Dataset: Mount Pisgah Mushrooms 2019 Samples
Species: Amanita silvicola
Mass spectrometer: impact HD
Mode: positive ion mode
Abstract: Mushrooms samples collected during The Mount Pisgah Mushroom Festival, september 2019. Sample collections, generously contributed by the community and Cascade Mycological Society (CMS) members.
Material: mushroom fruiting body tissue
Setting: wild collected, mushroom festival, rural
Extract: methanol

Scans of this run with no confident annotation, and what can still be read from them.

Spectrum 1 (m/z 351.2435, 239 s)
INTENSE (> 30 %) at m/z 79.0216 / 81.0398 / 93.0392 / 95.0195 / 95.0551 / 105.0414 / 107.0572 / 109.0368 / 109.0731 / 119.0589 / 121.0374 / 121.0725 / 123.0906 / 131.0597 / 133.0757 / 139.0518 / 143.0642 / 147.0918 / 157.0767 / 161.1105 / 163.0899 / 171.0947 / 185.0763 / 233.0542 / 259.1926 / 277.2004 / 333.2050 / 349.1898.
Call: Best ion formula, uncertain: C23H31N2O+.

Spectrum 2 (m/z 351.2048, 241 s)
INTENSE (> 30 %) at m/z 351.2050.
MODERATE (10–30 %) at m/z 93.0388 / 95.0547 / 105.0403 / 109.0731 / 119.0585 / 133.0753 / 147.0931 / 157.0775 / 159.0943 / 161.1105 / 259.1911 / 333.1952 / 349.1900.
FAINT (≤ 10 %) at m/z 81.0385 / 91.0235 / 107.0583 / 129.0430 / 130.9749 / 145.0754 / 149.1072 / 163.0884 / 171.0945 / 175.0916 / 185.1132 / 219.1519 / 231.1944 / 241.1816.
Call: Small ions: 149.1072 C9H13N2+, 145.0754 C9H9N2+, 133.0753 C8H9N2+.

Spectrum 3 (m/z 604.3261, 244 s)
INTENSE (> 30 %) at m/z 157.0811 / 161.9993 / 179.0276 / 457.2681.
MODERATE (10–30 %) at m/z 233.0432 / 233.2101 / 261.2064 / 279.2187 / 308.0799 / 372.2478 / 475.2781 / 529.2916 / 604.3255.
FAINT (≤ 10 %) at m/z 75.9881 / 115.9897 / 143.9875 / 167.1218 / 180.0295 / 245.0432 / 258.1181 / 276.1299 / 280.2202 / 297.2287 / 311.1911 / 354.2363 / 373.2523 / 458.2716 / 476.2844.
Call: Precursor loses C2H5NO2 to 529.2916.

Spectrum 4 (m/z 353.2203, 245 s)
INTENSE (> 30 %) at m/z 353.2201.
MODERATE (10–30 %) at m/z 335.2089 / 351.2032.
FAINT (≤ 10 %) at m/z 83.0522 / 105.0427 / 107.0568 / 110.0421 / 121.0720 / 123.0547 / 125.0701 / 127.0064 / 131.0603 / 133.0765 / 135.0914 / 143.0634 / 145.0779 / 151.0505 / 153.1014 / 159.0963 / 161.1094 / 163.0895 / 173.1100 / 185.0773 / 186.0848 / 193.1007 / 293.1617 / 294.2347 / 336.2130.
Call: Best ion formula, uncertain: C20H30N2NaO2+. A better scan would help confirm this.

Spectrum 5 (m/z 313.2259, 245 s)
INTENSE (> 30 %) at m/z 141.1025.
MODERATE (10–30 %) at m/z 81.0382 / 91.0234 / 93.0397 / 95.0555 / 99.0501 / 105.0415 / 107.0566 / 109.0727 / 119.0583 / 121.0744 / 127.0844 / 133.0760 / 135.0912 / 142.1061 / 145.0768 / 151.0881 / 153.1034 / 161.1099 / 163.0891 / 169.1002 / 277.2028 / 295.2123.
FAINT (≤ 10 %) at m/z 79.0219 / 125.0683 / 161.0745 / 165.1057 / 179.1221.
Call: Precursor loses 2 H2O to 277.2028. Small ions: 141.1025 C7H13N2O+, 135.0912 C8H11N2+, 133.0760 C8H9N2+.

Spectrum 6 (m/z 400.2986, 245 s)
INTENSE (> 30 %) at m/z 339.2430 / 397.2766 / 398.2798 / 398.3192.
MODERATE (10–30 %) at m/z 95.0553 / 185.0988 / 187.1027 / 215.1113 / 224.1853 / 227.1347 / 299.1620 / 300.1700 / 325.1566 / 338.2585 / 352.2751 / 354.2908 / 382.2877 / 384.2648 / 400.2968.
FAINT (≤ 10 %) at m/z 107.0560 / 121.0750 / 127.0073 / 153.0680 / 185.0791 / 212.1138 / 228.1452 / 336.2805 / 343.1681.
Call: Precursor loses H2O to 382.2877, CH2O2 to 354.2908.

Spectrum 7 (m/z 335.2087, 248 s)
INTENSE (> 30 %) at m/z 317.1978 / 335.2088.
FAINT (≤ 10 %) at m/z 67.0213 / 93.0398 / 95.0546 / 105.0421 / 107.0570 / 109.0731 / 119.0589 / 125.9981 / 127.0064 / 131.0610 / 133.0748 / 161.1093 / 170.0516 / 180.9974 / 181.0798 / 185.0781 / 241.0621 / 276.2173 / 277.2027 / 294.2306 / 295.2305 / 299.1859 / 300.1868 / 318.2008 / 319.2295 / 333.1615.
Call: Candidate ion formulas, none certain: C17H27N4O3+ (score 0.34, explains 37%). Precursor loses H2O to 317.1978, 2 H2O to 299.1859.

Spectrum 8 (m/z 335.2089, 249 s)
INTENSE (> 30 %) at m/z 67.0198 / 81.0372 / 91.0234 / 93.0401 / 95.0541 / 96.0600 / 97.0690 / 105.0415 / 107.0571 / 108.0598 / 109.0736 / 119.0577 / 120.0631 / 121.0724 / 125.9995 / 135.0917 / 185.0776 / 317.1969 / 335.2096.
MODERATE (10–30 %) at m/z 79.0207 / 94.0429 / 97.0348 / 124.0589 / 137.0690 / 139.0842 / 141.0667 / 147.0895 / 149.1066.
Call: Precursor loses H2O to 317.1969. Small ions: 149.1066 C9H13N2+, 135.0917 C8H11N2+.
